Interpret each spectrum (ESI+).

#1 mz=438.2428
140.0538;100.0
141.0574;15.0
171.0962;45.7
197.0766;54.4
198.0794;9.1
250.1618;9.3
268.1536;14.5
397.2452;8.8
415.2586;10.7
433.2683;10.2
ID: No annotation. Elutes at 411 s.

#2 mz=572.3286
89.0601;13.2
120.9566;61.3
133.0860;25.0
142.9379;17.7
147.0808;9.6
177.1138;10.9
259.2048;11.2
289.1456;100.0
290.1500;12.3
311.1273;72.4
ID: Fragments with one fitting formula: 89.0601 C4H9O2+. Elutes at 347 s.

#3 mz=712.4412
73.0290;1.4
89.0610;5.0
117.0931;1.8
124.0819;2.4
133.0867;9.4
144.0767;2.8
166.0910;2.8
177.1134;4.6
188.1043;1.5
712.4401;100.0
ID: Fragments with one fitting formula: 73.0290 C3H5O2+. Elutes at 427 s.

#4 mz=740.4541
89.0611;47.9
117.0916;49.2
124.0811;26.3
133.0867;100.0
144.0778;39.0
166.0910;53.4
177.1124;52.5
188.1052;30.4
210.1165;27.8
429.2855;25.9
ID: Fragments with one fitting formula: 117.0916 C6H13O2+. Elutes at 489 s.

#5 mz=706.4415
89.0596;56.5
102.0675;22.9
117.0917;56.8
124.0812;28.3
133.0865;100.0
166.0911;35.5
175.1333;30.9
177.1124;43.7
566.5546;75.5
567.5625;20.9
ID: Fragments with one fitting formula: 117.0917 C6H13O2+, 89.0596 C4H9O2+. Elutes at 490 s.

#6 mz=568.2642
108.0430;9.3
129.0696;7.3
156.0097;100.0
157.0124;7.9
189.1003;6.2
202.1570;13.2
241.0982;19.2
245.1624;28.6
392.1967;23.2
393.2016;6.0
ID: C27H42N3O8S+; most likely C27H41N3O8S as [M+H]+. No structure assigned. Elutes at 262 s.

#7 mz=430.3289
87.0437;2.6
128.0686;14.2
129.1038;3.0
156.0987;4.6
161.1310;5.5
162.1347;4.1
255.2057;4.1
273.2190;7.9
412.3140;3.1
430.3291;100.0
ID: Best ion formula, uncertain: C27H44NO3+. A better scan would help confirm this. Elutes at 256 s.

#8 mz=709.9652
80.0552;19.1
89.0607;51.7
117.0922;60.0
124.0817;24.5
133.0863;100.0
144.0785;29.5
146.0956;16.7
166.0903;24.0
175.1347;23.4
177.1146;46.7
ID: Fragments with one fitting formula: 146.0956 C10H12N+. Elutes at 479 s.

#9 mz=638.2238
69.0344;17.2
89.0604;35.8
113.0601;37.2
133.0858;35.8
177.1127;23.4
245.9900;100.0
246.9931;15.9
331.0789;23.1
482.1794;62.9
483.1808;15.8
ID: Fragments with one fitting formula: 113.0601 C6H9O2+, 89.0604 C4H9O2+, 69.0344 C4H5O+. Elutes at 349 s.

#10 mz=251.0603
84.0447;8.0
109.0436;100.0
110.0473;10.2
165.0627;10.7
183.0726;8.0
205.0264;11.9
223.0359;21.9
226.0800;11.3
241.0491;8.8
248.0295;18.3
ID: Fragments with one fitting formula: 84.0447 C4H6NO+. Elutes at 283 s.

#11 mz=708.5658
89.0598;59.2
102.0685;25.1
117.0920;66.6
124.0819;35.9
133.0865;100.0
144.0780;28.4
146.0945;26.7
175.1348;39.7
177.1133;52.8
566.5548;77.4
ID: Fragments with one fitting formula: 89.0598 C4H9O2+. Elutes at 490 s.

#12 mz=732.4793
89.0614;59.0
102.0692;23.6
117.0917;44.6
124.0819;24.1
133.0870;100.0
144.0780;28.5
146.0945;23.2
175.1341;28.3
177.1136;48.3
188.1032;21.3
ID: Fragments with one fitting formula: 117.0917 C6H13O2+. Elutes at 478 s.

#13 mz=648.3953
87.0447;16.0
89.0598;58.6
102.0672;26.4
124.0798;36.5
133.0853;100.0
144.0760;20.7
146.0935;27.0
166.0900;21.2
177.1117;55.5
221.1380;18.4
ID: Fragments with one fitting formula: 144.0760 C5H10N3O2+, 89.0598 C4H9O2+, 87.0447 C4H7O2+. Elutes at 326 s.

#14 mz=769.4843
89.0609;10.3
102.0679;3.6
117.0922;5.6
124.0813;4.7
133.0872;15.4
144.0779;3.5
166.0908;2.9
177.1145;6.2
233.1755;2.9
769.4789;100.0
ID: No annotation. Elutes at 440 s.

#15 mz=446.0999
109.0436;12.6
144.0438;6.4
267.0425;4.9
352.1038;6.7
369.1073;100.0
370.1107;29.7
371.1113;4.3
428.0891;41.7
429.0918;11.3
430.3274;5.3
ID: Losses from the precursor: H2O to 428.0891. Formula candidates: C17H18F2N3O9+, score 0.21. Elutes at 262 s.

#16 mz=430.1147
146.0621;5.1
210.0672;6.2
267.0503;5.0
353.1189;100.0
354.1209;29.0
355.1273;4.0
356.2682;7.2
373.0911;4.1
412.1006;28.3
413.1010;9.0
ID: Formula candidates: C18H20F3N3O4P+, score 0.29. Elutes at 314 s.

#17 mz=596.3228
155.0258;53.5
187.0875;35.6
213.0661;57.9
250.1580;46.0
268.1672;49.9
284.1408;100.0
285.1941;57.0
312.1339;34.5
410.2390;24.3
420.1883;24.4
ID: Tentatively CC(C)C(NC(=O)N(C)Cc1csc(C(C)(C)O)n1)C(=O)NC(Cc1ccccc1)CC(O)C(N)Cc1ccccc1 (C32H45N5O4S, [M+H]+). A better scan would help confirm this. Elutes at 265 s.
Ranked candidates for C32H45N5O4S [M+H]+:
50% CC(C)C(NC(=O)N(C)Cc1csc(C(C)(C)O)n1)C(=O)NC(Cc1ccccc1)CC(O)C(N)Cc1ccccc1
3% CC(C)C1=NC(CN(C)C(=O)NC(C(=O)NC(Cc2ccccc2)CC(O)C(N)Cc2ccccc2)C(C)C)=CS1=O
3% CC(C)c1scc(CN(C)C(=O)NC(C(=O)NC(Cc2ccccc2)CC(O)C(N)Cc2ccccc2)C(C)C)[n+]1[O-]
44% something else
Assigned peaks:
312.1339 C17H18N3O3+
268.1672 C10H26N3O3S+
187.0875 C11H11N2O+

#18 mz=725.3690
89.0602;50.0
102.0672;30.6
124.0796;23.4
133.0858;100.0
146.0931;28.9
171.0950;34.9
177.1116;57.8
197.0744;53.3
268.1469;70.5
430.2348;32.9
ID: Fragments with one fitting formula: 89.0602 C4H9O2+. Elutes at 324 s.

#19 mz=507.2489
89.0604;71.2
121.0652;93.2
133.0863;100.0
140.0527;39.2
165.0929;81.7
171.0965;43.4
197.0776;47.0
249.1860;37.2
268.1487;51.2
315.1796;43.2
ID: Fragments with one fitting formula: 121.0652 C8H9O+, 89.0604 C4H9O2+. Elutes at 365 s.

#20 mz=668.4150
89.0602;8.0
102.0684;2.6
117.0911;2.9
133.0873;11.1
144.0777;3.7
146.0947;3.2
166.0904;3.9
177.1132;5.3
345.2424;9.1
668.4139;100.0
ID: Fragments with one fitting formula: 117.0911 C6H13O2+, 89.0602 C4H9O2+. Elutes at 428 s.

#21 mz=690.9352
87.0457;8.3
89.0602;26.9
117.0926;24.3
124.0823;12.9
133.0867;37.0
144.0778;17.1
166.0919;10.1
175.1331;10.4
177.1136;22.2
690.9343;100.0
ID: Fragments with one fitting formula: 89.0602 C4H9O2+. Elutes at 479 s.

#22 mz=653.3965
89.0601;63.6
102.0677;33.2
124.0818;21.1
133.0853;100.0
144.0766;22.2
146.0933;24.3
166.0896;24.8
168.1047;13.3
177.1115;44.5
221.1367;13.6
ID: Fragments with one fitting formula: 89.0601 C4H9O2+. Elutes at 326 s.

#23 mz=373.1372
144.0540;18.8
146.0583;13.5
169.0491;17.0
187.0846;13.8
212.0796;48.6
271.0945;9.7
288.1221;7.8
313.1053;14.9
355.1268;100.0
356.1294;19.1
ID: Losses from the precursor: H2O to 355.1268. Formula candidates: C17H22N2NaO6+, score 0.55. The first would be C17H22N2O6 as [M+Na]+. If C17H22N2NaO6+: main product ions: 355.1268 C17H20N2NaO5+, 313.1053 C16H18NaO5+, 288.1221 C16H18NO4+, 187.0846 C9H12N2NaO+, 169.0491 C8H9O4+, 146.0583 C7H9NNaO+. Elutes at 287 s.

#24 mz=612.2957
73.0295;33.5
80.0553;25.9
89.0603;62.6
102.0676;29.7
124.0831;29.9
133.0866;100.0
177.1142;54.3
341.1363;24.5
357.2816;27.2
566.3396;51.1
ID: Fragments with one fitting formula: 89.0603 C4H9O2+. Elutes at 354 s.

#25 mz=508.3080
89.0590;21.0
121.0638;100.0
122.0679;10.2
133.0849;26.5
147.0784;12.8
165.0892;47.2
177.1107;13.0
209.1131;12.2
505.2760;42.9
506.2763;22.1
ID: Fragments with one fitting formula: 89.0590 C4H9O2+. Elutes at 265 s.

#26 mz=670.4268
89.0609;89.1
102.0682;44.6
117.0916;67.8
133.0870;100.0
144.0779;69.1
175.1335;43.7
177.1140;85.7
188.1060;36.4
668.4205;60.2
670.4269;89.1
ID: Fragments with one fitting formula: 117.0916 C6H13O2+. Elutes at 478 s.

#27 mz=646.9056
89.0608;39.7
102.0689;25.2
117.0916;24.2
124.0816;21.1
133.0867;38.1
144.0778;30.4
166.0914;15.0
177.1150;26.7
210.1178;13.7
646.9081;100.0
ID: Fragments with one fitting formula: 117.0916 C6H13O2+. Elutes at 484 s.

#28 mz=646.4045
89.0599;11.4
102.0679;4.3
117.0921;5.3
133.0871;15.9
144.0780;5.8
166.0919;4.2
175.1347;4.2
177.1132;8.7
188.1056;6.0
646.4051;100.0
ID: Fragments with one fitting formula: 89.0599 C4H9O2+. Elutes at 482 s.

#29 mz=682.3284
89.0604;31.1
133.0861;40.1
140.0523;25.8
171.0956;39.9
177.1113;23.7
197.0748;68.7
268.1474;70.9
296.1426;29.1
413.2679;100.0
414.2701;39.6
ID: Fragments with one fitting formula: 89.0604 C4H9O2+. Elutes at 344 s.

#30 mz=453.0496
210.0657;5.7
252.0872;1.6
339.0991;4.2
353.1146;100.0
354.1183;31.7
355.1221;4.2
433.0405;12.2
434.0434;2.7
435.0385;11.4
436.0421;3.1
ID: Losses from the precursor: H2O to 435.0385, HF to 433.0405. Elutes at 325 s.

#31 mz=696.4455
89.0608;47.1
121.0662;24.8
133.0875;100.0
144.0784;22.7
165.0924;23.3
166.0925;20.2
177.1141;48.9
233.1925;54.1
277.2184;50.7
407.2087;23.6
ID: No annotation. Elutes at 392 s.

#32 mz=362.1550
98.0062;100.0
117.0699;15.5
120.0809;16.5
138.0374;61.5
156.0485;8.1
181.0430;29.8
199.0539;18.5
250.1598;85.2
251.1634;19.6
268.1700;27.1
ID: Fragments with one fitting formula: 120.0809 C8H10N+, 117.0699 C9H9+. Elutes at 302 s.

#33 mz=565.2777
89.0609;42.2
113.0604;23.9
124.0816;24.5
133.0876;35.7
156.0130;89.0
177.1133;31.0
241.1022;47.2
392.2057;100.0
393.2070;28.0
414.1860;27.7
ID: Fragments with one fitting formula: 113.0604 C6H9O2+. Elutes at 316 s.

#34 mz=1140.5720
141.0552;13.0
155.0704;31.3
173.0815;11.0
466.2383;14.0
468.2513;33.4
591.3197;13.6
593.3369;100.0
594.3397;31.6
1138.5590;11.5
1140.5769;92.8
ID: Fragments with one fitting formula: 155.0704 C8H11O3+, 141.0552 C7H9O3+. Elutes at 321 s.

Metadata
Species: Homo sapiens
Instrument: maXis
Preparation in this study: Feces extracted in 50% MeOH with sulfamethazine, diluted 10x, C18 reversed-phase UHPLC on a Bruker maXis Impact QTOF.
Treatment: with buffer
Clinical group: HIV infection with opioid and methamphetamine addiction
Method: C18 RP-UHPLC, Bruker maXis Impact
Material: feces
Extract: 50% methanol
Project: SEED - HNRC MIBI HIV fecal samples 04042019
Keywords: CMI, SEED, HIV, fecal, Human
Accession: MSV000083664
